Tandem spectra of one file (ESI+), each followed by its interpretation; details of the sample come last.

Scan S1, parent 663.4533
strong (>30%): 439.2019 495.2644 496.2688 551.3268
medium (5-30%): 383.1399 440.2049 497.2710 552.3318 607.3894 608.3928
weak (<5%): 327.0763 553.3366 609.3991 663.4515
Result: Ion formula probably C42H64O4P+. Another ion of the same compound would help confirm this. tR 10.2 min.

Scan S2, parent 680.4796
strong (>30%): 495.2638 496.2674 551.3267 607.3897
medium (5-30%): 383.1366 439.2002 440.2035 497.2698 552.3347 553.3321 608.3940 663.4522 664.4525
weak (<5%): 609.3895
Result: Ion formula C42H67NO4P+; adduct and structure open. This scan alone may not settle the call. tR 10.3 min.

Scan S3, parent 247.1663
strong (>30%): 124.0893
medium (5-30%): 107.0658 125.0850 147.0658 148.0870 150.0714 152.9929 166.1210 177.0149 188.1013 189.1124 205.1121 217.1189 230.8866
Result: Ion formula probably C12H19N6+. This scan alone may not settle the call. Some main peaks are unassigned, so the spectrum may be mixed. tR 10.3 min.

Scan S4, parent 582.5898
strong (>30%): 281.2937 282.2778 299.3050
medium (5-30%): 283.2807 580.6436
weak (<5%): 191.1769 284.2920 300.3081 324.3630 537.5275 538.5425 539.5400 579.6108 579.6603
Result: Ion formula probably C36H76N3O2+. This scan alone may not settle the call. tR 10.4 min.

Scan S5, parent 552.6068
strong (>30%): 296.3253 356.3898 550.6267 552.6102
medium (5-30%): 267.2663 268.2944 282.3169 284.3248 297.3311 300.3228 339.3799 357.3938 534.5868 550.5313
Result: Ion formula probably C37H78NO+. Some main peaks are unassigned, so the spectrum may be mixed. tR 10.5 min.

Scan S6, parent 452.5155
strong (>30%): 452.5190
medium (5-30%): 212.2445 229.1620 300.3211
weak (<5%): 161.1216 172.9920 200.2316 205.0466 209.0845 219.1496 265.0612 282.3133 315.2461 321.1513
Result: Ion formula probably C31H66N+. This scan alone may not settle the call. tR 10.5 min.

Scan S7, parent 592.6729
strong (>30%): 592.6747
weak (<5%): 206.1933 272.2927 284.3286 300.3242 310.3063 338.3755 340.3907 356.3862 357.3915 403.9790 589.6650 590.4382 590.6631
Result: Ion formula probably C41H86N+. This scan alone may not settle the call. tR 10.5 min.

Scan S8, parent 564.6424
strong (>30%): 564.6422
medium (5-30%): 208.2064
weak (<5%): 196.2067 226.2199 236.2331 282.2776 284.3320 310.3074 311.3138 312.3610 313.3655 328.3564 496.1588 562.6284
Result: Formula candidates: C39H82N+, score 0.51. tR 10.6 min.

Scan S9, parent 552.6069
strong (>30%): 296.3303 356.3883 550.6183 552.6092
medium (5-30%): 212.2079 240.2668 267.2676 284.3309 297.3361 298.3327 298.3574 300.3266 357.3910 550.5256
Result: Ion formula probably C37H78NO+. tR 11.0 min.

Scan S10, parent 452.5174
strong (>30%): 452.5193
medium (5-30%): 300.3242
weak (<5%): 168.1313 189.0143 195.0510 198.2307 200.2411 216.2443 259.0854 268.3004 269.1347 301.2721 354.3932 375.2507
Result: Ion formula probably C31H66N+. This scan alone may not settle the call. tR 11.0 min.

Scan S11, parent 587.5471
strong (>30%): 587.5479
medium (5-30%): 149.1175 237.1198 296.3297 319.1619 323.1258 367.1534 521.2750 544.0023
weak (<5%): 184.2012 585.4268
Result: Ion formula C36H72N2NaO2+; adduct and structure open. Another ion of the same compound would help confirm this. tR 11.4 min.

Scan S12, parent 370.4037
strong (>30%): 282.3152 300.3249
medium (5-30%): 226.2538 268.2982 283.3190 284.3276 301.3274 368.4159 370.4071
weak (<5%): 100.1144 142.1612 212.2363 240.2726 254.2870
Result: Ion formula probably C24H52NO+. This scan alone may not settle the call. tR 11.5 min.
Fragment ions: 370.4071 precursor | 282.3152 C19H40N+ (C5H12O lost) | 254.2870 C17H36N+ | 226.2538 C15H32N+

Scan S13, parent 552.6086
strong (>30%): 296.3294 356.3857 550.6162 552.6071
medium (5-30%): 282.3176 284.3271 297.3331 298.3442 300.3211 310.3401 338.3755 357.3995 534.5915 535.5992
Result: Ion formula probably C37H78NO+. This scan alone may not settle the call. tR 11.5 min.

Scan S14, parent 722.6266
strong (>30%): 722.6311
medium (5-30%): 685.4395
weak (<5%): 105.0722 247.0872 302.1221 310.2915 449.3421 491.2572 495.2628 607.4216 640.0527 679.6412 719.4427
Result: Ion formula C42H85NNaO6+; adduct and structure open. Another ion of the same compound would help confirm this. tR 11.5 min.

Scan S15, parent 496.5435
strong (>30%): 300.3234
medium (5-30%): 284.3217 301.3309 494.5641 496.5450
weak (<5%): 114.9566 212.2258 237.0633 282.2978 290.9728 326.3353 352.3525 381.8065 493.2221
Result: Ion formula probably C33H70NO+. This scan alone may not settle the call. tR 11.6 min.

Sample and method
The study covers: Trachymyrmex septentrionalis, Trichoderma sp. JKS1884
Mass spectrometer: maXis
Treatment: Trichoderma sp. JKS1884
Material: fungus garden
Extract: dichloromethane:methanol 2:1
Time: day 0
Project: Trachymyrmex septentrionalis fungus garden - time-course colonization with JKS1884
